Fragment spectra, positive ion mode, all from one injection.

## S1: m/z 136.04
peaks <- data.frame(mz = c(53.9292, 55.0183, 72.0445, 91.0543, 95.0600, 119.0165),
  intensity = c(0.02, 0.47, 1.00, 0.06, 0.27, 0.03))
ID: Small ions: 72.0445 C3H6NO+, 55.0183 C3H3O+. Elutes at 7.9 min.

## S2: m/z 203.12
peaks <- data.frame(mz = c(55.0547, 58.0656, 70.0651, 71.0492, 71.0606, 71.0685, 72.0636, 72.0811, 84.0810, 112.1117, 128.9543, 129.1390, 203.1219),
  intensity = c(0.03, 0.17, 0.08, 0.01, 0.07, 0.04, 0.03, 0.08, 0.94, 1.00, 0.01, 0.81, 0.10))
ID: Small ions: 129.1390 C7H17N2+, 112.1117 C7H14N+, 84.0810 C5H10N+, 72.0811 C4H10N+, 71.0606 C3H7N2+, 70.0651 C4H8N+, 58.0656 C3H8N+. Elutes at 9.8 min.

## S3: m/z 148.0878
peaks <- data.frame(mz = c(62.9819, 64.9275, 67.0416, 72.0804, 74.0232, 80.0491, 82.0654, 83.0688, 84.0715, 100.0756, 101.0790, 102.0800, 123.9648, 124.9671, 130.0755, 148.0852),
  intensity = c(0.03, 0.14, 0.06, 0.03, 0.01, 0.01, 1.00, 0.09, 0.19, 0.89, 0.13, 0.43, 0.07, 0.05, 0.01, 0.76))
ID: C6H12NO3+; most likely C6H11NO3 as [M+H]+. No structure assigned. The selected precursor is its M+2 isotope peak. Confidence 0.76. Elutes at 10.7 min.

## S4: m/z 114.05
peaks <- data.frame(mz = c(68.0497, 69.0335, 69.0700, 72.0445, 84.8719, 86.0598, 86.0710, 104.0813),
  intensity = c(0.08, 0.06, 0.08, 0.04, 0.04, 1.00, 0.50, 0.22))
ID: Small ions: 69.0700 C5H9+. Elutes at 9.9 min.

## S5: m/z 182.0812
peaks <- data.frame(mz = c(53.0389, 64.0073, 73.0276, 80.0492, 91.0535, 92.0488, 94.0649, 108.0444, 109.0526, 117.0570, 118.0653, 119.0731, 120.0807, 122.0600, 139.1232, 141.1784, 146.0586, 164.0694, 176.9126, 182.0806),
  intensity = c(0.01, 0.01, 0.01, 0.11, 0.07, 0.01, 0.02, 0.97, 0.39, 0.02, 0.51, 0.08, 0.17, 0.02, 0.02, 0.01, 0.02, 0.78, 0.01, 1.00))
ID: Small ions: 120.0807 C8H10N+, 118.0653 C8H8N+, 108.0444 C6H6NO+, 80.0492 C5H6N+. Elutes at 7.9 min.

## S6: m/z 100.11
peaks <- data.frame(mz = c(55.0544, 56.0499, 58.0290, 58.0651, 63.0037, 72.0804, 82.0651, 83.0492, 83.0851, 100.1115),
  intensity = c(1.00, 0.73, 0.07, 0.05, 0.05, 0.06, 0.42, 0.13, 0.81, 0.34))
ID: Small ions: 83.0851 C6H11+, 72.0804 C4H10N+. Elutes at 7.9 min.

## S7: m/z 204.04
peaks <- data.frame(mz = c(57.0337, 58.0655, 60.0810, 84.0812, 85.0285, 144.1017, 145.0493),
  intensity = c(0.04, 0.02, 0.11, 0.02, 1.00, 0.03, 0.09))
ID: Small ions: 85.0285 C4H5O2+. Elutes at 9.6 min.

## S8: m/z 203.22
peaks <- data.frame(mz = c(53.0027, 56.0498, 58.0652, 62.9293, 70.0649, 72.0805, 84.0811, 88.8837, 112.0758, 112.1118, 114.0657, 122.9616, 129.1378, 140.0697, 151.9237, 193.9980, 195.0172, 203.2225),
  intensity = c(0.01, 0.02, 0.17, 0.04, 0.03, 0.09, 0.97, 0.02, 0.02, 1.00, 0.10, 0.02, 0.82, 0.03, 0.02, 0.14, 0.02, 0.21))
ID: Unassigned. Elutes at 9.0 min.

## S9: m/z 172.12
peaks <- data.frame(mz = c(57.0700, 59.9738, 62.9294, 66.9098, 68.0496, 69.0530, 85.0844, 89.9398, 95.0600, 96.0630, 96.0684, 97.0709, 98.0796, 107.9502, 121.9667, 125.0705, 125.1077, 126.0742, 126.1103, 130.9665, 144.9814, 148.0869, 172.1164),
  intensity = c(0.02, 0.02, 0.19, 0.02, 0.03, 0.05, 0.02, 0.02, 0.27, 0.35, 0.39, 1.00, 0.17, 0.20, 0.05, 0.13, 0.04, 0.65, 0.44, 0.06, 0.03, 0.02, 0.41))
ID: Small ions: 125.0705 C6H9N2O+, 95.0600 C5H7N2+. Elutes at 8.6 min.

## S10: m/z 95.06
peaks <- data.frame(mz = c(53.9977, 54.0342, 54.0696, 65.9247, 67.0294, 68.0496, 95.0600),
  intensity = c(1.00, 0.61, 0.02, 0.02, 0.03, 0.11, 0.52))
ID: Small ions: 68.0496 C4H6N+, 54.0342 C3H4N+. Elutes at 8.9 min.

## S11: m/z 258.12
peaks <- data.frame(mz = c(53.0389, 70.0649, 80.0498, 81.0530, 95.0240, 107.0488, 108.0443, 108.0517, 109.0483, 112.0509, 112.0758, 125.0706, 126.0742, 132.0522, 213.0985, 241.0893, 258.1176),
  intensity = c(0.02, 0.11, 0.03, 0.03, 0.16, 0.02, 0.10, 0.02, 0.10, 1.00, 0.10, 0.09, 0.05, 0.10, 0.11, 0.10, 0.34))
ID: Small ions: 125.0706 C6H9N2O+, 112.0758 C6H10NO+, 112.0509 C4H6N3O+, 108.0443 C6H6NO+, 95.0240 C4H3N2O+, 70.0649 C4H8N+. Elutes at 8.3 min.

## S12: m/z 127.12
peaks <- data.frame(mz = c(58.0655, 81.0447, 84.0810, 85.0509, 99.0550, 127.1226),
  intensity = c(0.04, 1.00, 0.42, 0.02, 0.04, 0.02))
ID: No annotation. Elutes at 10.6 min.

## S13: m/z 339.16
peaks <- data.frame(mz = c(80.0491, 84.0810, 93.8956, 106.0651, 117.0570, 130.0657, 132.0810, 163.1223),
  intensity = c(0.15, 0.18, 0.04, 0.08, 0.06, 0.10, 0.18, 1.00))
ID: Small ions: 132.0810 C9H10N+, 106.0651 C7H8N+, 84.0810 C5H10N+, 80.0491 C5H6N+. Elutes at 10.5 min.

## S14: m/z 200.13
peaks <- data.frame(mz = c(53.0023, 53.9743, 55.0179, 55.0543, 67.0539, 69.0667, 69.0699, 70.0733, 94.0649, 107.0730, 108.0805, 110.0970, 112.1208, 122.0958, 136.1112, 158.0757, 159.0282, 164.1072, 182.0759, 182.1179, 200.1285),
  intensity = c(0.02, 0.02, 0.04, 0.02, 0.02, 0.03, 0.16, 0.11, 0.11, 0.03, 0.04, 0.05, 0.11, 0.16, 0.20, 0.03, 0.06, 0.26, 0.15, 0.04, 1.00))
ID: Small ions: 69.0699 C5H9+, 55.0543 C4H7+, 55.0179 C3H3O+. Elutes at 9.6 min.

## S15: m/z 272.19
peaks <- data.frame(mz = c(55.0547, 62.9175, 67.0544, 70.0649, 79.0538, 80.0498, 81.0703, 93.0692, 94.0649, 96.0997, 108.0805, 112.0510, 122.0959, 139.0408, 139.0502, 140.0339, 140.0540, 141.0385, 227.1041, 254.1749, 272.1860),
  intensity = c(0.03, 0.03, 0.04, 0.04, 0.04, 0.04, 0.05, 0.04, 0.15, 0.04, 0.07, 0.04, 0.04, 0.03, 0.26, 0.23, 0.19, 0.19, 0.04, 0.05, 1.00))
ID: Small ions: 108.0805 C7H10N+, 94.0649 C6H8N+, 81.0703 C6H9+, 80.0498 C5H6N+, 79.0538 C6H7+, 70.0649 C4H8N+, 67.0544 C5H7+, 55.0547 C4H7+. Elutes at 8.6 min.

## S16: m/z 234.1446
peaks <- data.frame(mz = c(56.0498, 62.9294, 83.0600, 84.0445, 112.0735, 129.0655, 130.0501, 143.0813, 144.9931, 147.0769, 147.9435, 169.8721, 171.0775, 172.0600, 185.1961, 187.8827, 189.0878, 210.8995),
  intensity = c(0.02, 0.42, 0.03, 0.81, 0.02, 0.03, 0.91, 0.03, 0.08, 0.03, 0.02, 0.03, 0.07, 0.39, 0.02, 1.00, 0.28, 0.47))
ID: Small ions: 130.0501 C5H8NO3+, 84.0445 C4H6NO+. Elutes at 9.7 min.

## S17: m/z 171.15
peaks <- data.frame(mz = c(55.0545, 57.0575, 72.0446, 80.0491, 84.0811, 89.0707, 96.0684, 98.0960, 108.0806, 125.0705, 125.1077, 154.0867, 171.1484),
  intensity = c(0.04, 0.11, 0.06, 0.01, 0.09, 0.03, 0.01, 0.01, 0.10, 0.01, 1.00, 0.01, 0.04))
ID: Small ions: 125.1077 C7H13N2+, 84.0811 C5H10N+, 72.0446 C3H6NO+. Elutes at 9.1 min.

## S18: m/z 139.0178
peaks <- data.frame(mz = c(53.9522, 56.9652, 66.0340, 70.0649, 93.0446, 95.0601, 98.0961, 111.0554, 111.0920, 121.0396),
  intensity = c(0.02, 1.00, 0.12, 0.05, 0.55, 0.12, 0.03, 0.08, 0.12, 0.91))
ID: Small ions: 93.0446 C5H5N2+, 66.0340 C4H4N+. Elutes at 9.9 min.

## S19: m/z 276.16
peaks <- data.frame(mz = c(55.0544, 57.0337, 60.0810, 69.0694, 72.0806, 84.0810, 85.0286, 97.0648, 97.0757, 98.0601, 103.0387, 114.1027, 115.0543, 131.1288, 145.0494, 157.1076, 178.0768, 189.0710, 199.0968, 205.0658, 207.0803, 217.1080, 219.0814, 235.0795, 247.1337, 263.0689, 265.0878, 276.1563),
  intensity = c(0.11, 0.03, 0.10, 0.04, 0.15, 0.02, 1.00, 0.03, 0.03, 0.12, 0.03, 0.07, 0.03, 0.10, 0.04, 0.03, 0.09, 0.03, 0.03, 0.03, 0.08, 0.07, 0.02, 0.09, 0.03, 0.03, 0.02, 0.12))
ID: Small ions: 131.1288 C5H15N4+, 114.1027 C5H12N3+, 98.0601 C5H8NO+, 85.0286 C4H5O2+, 72.0806 C4H10N+, 60.0810 C3H10N+, 55.0544 C4H7+. Elutes at 8.2 min.

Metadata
Source: Homo sapiens
Instrument: Q Exactive
Sample metadata: smoking: NonSmoker; material: urine; extract: chloroform/methanol/water (1:3:1); method: pHILIC, Q Exactive, positive mode MS/MS; clinical group: resistant hypertension patients
Project: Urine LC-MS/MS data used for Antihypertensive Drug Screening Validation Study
